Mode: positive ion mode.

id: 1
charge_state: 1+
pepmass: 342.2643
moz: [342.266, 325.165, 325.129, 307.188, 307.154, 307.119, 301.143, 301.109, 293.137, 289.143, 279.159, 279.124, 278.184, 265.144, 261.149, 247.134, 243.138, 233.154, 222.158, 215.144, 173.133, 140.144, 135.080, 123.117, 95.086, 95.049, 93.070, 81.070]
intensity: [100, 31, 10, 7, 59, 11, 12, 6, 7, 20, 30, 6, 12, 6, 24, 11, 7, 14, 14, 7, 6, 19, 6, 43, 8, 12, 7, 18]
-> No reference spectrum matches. No formula scored well. Fragments with one fitting formula: 140.144 C9H18N+, 135.080 C9H11O+, 123.117 C9H15+, 95.086 C7H11+, 95.049 C6H7O+, 93.070 C7H9+, 81.070 C6H9+. Observed at 6.3 min.

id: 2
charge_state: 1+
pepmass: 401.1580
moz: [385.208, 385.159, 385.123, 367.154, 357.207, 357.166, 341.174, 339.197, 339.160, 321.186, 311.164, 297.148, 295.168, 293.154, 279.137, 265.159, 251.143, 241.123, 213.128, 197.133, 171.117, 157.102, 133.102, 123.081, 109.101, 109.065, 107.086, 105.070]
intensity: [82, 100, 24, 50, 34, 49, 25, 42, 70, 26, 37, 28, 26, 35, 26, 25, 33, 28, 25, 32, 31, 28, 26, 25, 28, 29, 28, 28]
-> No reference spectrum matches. No formula scored well. Fragments with one fitting formula: 171.117 C13H15+, 157.102 C12H13+, 133.102 C10H13+, 123.081 C8H11O+, 109.101 C8H13+, 109.065 C7H9O+, 107.086 C8H11+, 105.070 C8H9+. Observed at 6.5 min.

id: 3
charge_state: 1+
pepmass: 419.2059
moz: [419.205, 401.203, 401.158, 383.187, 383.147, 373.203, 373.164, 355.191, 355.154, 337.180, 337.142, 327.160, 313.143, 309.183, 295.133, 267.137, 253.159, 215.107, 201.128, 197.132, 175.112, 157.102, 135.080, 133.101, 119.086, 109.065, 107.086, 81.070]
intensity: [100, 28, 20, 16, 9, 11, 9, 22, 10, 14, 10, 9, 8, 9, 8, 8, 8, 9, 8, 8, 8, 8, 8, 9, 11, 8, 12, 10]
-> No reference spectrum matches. No formula scored well. Fragments with one fitting formula: 157.102 C12H13+, 135.080 C9H11O+, 133.101 C10H13+, 119.086 C9H11+, 109.065 C7H9O+, 107.086 C8H11+, 81.070 C6H9+. Observed at 6.6 min.

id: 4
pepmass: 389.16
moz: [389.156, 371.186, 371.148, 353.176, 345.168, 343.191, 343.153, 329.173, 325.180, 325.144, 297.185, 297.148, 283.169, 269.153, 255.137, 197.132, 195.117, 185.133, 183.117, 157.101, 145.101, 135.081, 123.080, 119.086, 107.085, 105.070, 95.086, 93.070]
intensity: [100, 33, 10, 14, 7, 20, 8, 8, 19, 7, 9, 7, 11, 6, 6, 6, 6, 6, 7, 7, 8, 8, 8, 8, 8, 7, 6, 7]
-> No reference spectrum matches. No formula scored well. Fragments with one fitting formula: 157.101 C12H13+, 135.081 C9H11O+, 123.080 C8H11O+, 119.086 C9H11+, 107.085 C8H11+, 105.070 C8H9+, 95.086 C7H11+, 93.070 C7H9+. Observed at 7.0 min.

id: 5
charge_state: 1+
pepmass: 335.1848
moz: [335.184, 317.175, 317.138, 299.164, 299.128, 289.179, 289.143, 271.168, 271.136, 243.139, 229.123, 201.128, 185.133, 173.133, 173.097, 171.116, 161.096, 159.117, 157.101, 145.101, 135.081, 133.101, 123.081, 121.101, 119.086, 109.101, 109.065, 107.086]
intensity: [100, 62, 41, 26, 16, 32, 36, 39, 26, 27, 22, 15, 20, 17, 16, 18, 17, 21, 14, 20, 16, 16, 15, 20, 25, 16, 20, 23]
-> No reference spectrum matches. No formula scored well. Fragments with one fitting formula: 173.133 C13H17+, 159.117 C12H15+, 157.101 C12H13+, 135.081 C9H11O+, 133.101 C10H13+, 123.081 C8H11O+, 121.101 C9H13+, 119.086 C9H11+, 109.101 C8H13+, 109.065 C7H9O+, 107.086 C8H11+. Observed at 7.1 min.

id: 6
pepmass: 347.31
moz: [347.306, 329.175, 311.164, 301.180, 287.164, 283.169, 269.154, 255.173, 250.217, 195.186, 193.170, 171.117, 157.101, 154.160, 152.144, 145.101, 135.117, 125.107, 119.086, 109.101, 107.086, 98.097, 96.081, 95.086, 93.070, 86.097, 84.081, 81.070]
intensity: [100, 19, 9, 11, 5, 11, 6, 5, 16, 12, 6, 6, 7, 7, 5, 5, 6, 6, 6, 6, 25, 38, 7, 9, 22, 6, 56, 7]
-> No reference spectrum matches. No formula scored well. Fragments with one fitting formula: 135.117 C10H15+, 125.107 C7H13N2+, 119.086 C9H11+, 109.101 C8H13+, 107.086 C8H11+, 98.097 C6H12N+, 96.081 C6H10N+, 95.086 C7H11+, 93.070 C7H9+, 86.097 C5H12N+, 84.081 C5H10N+, 81.070 C6H9+. Observed at 7.6 min.

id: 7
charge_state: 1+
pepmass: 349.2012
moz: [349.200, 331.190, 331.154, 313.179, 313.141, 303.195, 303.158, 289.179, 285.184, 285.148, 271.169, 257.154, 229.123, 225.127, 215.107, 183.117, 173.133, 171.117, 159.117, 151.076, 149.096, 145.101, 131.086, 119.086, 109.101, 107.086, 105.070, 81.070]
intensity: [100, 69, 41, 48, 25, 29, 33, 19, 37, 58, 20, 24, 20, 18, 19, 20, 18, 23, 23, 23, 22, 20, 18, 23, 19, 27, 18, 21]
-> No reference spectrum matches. No formula scored well. Fragments with one fitting formula: 173.133 C13H17+, 171.117 C13H15+, 159.117 C12H15+, 151.076 C9H11O2+, 149.096 C10H13O+, 131.086 C10H11+, 119.086 C9H11+, 109.101 C8H13+, 107.086 C8H11+, 105.070 C8H9+, 81.070 C6H9+. Observed at 7.7 min.

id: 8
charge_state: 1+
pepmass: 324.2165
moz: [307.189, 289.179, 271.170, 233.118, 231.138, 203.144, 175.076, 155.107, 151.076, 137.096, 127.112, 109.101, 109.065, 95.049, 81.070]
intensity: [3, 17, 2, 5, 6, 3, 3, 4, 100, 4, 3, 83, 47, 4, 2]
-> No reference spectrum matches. No formula scored well. Fragments with one fitting formula: 151.076 C9H11O2+, 109.101 C8H13+, 109.065 C7H9O+. Observed at 7.8 min.

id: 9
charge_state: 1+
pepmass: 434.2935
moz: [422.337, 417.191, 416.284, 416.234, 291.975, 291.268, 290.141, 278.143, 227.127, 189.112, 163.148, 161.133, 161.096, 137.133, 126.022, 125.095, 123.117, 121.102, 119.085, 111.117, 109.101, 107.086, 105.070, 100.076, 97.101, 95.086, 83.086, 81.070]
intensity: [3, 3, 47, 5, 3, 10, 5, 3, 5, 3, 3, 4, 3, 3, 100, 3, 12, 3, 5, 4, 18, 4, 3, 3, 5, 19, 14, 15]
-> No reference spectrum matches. No formula scored well. Fragments with one fitting formula: 123.117 C9H15+, 109.101 C8H13+, 97.101 C7H13+, 95.086 C7H11+, 83.086 C6H11+, 81.070 C6H9+. Observed at 7.9 min.

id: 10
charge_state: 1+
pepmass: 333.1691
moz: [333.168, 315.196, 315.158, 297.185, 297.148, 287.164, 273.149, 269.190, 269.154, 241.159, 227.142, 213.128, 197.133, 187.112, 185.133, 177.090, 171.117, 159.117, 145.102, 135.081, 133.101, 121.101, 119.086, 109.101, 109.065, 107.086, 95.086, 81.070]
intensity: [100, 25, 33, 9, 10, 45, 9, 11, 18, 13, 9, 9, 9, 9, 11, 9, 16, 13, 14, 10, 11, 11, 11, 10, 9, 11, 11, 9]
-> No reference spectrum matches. No formula scored well. Fragments with one fitting formula: 171.117 C13H15+, 159.117 C12H15+, 135.081 C9H11O+, 133.101 C10H13+, 121.101 C9H13+, 119.086 C9H11+, 109.101 C8H13+, 109.065 C7H9O+, 107.086 C8H11+, 95.086 C7H11+, 81.070 C6H9+. Observed at 8.0 min.

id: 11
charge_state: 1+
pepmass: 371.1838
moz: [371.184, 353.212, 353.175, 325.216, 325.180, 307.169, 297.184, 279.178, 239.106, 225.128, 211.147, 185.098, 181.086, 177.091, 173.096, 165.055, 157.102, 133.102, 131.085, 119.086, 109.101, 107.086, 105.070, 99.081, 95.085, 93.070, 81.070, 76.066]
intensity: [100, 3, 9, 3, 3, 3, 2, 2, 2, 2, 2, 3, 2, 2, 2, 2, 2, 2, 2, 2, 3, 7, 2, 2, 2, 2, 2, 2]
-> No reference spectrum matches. No formula scored well. Fragments with one fitting formula: 157.102 C12H13+, 133.102 C10H13+, 119.086 C9H11+, 109.101 C8H13+, 107.086 C8H11+, 105.070 C8H9+, 99.081 C6H11O+, 95.085 C7H11+, 93.070 C7H9+, 81.070 C6H9+. Observed at 8.0 min.

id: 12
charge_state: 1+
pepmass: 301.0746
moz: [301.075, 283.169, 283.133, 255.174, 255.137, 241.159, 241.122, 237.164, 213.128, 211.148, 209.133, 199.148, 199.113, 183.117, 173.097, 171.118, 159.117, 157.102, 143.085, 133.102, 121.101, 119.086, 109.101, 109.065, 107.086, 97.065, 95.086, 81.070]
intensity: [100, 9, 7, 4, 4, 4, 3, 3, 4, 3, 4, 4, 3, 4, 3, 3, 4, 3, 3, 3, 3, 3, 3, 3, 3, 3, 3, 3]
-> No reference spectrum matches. No formula scored well. Fragments with one fitting formula: 159.117 C12H15+, 157.102 C12H13+, 133.102 C10H13+, 121.101 C9H13+, 119.086 C9H11+, 109.101 C8H13+, 109.065 C7H9O+, 107.086 C8H11+, 97.065 C6H9O+, 95.086 C7H11+, 81.070 C6H9+. Observed at 8.3 min.

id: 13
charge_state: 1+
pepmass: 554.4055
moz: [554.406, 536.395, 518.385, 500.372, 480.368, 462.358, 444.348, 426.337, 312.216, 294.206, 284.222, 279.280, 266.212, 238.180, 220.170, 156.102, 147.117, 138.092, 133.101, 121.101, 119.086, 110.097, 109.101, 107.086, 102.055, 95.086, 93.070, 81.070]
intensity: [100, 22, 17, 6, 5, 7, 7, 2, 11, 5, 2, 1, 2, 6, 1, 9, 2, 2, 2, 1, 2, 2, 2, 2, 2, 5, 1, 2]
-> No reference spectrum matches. No formula scored well. Fragments with one fitting formula: 156.102 C8H14NO2+, 147.117 C11H15+, 138.092 C8H12NO+, 133.101 C10H13+, 121.101 C9H13+, 119.086 C9H11+, 110.097 C7H12N+, 107.086 C8H11+, 102.055 C4H8NO2+, 95.086 C7H11+, 81.070 C6H9+. Observed at 8.4 min.

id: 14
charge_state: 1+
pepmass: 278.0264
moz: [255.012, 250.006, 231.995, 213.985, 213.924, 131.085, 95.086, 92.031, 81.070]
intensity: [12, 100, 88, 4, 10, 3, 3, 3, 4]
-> Reads as metal adduct ion. Observed at 8.4 min.

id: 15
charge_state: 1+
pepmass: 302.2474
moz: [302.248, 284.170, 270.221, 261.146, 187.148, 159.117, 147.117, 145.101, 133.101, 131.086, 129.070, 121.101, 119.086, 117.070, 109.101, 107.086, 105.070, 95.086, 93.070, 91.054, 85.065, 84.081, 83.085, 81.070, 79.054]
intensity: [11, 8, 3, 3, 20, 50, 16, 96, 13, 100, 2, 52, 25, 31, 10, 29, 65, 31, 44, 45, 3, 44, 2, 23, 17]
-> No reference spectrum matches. No formula scored well. Fragments with one fitting formula: 159.117 C12H15+, 147.117 C11H15+, 133.101 C10H13+, 131.086 C10H11+, 121.101 C9H13+, 119.086 C9H11+, 117.070 C9H9+, 109.101 C8H13+, 107.086 C8H11+, 105.070 C8H9+, 95.086 C7H11+, 93.070 C7H9+, 91.054 C7H7+, 84.081 C5H10N+, 81.070 C6H9+, 79.054 C6H7+. Observed at 8.5 min.

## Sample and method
Source given for the study: environmental samples
MS platform: Q Exactive
Run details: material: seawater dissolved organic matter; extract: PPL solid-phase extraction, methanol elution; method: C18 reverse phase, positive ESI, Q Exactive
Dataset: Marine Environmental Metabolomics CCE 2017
